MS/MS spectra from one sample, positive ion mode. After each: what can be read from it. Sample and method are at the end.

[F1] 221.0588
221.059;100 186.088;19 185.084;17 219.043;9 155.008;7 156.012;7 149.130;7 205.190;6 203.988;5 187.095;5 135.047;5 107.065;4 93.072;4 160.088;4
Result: The ion is C10H10ClN4+. This scan alone may not settle the call. tR 2.9 min.

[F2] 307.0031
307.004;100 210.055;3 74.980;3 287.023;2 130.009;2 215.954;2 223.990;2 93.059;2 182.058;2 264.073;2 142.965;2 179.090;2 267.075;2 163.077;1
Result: The ion is C10H9ClN4NaO2S+. Another ion of the same compound would help confirm this. tR 2.8 min.

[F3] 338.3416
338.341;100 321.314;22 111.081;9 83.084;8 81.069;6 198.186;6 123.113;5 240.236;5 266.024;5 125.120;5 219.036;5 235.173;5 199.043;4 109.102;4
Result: Ion formula probably C22H44NO+. tR 3.7 min.

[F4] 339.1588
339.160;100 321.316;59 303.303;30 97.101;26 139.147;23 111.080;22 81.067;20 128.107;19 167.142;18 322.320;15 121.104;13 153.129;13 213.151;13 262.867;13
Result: Fragments with one fitting formula: 139.147 C10H19+, 128.107 C7H14NO+, 97.101 C7H13+. No formula scored well. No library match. tR 4.0 min.

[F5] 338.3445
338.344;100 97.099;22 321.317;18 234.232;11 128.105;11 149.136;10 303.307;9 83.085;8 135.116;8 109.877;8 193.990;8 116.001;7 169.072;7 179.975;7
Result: Neutral losses: NH3 to 321.317, H2O + NH3 to 303.307. Fragments with one fitting formula: 135.116 C10H15+, 83.085 C6H11+. No formula scored well. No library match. tR 3.8 min.

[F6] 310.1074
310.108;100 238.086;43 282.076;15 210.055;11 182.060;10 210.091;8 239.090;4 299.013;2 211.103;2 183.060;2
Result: Ion formula probably C18H16NO4+. tR 2.5 min.
Peak formulas, by exact mass: m/z 310.108 C18H16NO4+ precursor; m/z 282.076 C16H12NO4+ loss of C2H4; m/z 238.086 C15H12NO2+ loss of C3H4O2; m/z 210.091 C14H12NO+ loss of C4H4O3; m/z 210.055 C13H8NO2+ loss of C5H8O2; m/z 182.060 C12H8NO+ loss of C6H8O3

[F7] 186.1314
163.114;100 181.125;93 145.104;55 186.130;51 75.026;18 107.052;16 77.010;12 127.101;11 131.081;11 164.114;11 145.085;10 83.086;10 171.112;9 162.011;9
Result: Fragments with one fitting formula: 83.086 C6H11+. No formula scored well. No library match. tR 4.0 min.

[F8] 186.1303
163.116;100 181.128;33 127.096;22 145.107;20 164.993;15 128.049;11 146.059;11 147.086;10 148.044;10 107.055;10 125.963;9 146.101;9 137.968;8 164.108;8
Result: No formula scored well. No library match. tR 3.7 min.

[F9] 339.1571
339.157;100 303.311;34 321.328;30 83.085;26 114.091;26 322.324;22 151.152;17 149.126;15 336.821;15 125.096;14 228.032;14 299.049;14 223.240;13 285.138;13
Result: Fragments with one fitting formula: 83.085 C6H11+. No formula scored well. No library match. tR 4.1 min.

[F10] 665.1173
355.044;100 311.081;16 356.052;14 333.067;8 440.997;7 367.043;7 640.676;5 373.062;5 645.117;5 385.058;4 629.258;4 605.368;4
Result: Ranked ion formulas (unconfirmed): C29H29O16S+ (score 0.35, explains 77%). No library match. tR 3.6 min.

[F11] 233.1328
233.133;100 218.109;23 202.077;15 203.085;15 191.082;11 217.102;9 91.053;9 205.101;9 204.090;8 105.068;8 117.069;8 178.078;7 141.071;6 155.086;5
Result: The ion is C18H17+. This scan alone may not settle the call. tR 4.2 min.

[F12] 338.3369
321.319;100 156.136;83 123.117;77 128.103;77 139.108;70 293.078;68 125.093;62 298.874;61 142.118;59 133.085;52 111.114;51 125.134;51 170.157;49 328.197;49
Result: Fragments with one fitting formula: 123.117 C9H15+. No formula scored well. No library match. tR 3.9 min.

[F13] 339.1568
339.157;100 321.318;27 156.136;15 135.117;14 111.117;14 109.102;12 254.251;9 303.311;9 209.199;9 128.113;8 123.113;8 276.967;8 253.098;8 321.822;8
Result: Fragments with one fitting formula: 135.117 C10H15+, 111.117 C8H15+, 109.102 C8H13+. No formula scored well. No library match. tR 4.1 min.

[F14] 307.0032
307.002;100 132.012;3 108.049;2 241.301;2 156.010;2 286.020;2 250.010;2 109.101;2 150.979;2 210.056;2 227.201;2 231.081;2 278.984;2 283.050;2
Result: The ion is C10H9ClN4NaO2S+. Another ion of the same compound would help confirm this. tR 2.8 min.

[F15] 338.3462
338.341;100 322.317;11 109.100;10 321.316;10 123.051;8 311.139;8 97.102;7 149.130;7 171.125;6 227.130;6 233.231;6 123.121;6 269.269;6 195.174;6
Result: No formula scored well. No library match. tR 4.2 min.

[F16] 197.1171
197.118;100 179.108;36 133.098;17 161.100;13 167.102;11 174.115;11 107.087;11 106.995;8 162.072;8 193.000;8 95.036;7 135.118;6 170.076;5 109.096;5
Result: The ion is C11H17O3+. tR 2.9 min.

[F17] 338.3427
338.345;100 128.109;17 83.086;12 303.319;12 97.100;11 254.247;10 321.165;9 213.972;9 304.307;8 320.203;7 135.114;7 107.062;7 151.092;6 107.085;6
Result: Fragments with one fitting formula: 107.085 C8H11+, 97.100 C7H13+, 83.086 C6H11+. No formula scored well. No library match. tR 3.8 min.

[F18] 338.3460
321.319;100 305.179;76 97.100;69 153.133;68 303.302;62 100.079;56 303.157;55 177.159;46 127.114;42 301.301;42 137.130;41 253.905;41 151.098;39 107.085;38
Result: Neutral losses: NH3 to 321.319. Fragments with one fitting formula: 107.085 C8H11+, 97.100 C7H13+. No formula scored well. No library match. tR 3.5 min.

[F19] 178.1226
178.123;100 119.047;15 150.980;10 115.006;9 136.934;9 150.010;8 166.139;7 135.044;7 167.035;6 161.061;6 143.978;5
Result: Ion formula probably C11H16NO+. tR 3.3 min.

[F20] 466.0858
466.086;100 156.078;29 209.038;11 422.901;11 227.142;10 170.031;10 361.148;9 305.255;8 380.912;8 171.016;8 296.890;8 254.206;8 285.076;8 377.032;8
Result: Ion formula probably C18H20N5O6S2+. This scan alone may not settle the call. tR 4.1 min.

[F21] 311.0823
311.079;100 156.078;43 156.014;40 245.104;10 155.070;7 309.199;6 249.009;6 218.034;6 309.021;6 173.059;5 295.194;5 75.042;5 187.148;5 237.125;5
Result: [M+H]+ of C12H14N4O4S; best candidate, uncertain: Sulfadimethoxine, COc1cc(NS(=O)(=O)c2ccc(N)cc2)nc(OC)n1. Class: Benzene and substituted derivatives. tR 3.5 min.
Peak formulas, by exact mass: m/z 311.079 C12H15N4O4S+ precursor; m/z 249.009 C11H7NO4S+•; m/z 245.104 C12H13N4O2+ loss of H2O2S; m/z 218.034 C7H10N2O4S+•; m/z 155.070 C8H11O3+ loss of C4H4N4OS
Structure candidates for C12H14N4O4S [M+H]+, most likely first: Sulfadimethoxine, COc1cc(NS(=O)(=O)c2ccc(N)cc2)nc(OC)n1 (0.58); Sulfadoxine, COc1ncnc(NS(=O)(=O)c2ccc(N)cc2)c1OC (0.24); other (0.18)

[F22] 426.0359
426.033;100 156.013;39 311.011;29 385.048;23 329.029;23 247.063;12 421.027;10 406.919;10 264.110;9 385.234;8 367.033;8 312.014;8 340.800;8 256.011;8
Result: Ion formula probably C15H16N5O4S3+. This scan alone may not settle the call. tR 3.6 min.
Peak formulas, by exact mass: m/z 426.033 C15H16N5O4S3+ precursor; m/z 367.033 C14H15N4O2S3+ loss of CHNO2; m/z 329.029 C15H11N3O2S2+•; m/z 311.011 C13H13NO2S3+•; m/z 247.063 C11H11N4OS+ loss of C4H5NO3S2
Structure candidates for C15H15N5O4S3 [M+H]+, most likely first: Cc1nnc(NS(=O)(=O)c2ccc(NS(=O)(=O)c3ccc(N)cc3)cc2)s1 (in silico) (0.12); other (0.88)

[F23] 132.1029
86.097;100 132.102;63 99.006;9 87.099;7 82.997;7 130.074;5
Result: Neutral losses: CH2O2 to 86.097. Fragments with one fitting formula: 86.097 C5H12N+. Possible markers: 86.097 (leucine or isoleucine immonium). No formula scored well. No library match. tR 3.9 min.

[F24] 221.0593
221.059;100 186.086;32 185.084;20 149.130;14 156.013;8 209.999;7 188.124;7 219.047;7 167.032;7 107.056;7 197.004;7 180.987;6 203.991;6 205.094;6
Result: The ion is C10H10ClN4+. This scan alone may not settle the call. tR 2.9 min.

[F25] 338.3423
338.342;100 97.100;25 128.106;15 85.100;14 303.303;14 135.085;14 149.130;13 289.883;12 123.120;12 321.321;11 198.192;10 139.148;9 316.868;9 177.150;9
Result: Tentatively the lipid FA 22:1 amide (C22H43NO, [M+H]+). tR 4.0 min.

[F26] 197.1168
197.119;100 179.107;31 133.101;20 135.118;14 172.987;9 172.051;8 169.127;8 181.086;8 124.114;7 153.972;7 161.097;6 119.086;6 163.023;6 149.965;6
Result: Neutral losses: H2O to 179.107, CH2O2 + H2O to 133.101. Fragments with one fitting formula: 133.101 C10H13+, 119.086 C9H11+. No formula scored well. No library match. tR 2.9 min.

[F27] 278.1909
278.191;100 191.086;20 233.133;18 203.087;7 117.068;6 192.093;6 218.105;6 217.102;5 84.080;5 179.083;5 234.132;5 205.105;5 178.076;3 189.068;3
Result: Ion formula probably C20H24N+. This scan alone may not settle the call. tR 4.2 min.

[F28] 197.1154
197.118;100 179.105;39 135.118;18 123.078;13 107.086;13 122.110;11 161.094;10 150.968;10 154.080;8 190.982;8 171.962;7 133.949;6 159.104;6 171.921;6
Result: Neutral losses: H2O to 179.105, 2 H2O to 161.094. No formula scored well. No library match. tR 3.1 min.

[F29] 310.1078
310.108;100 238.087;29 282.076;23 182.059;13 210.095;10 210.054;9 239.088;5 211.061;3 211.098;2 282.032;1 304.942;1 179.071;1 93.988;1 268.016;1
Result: Ion formula probably C18H16NO4+. tR 2.6 min.
Peak formulas, by exact mass: m/z 310.108 C18H16NO4+ precursor; m/z 282.076 C16H12NO4+ loss of C2H4; m/z 238.087 C15H12NO2+ loss of C3H4O2; m/z 210.054 C13H8NO2+ loss of C5H8O2; m/z 182.059 C12H8NO+ loss of C6H8O3; m/z 179.071 C10H11O3+ loss of C8H5NO

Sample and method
Organism listed for the study: Homo sapiens
Instrument: maXis
Study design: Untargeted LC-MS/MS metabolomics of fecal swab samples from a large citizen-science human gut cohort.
Study: AmericanGut3K dataset
Keywords: Fecal
Accession: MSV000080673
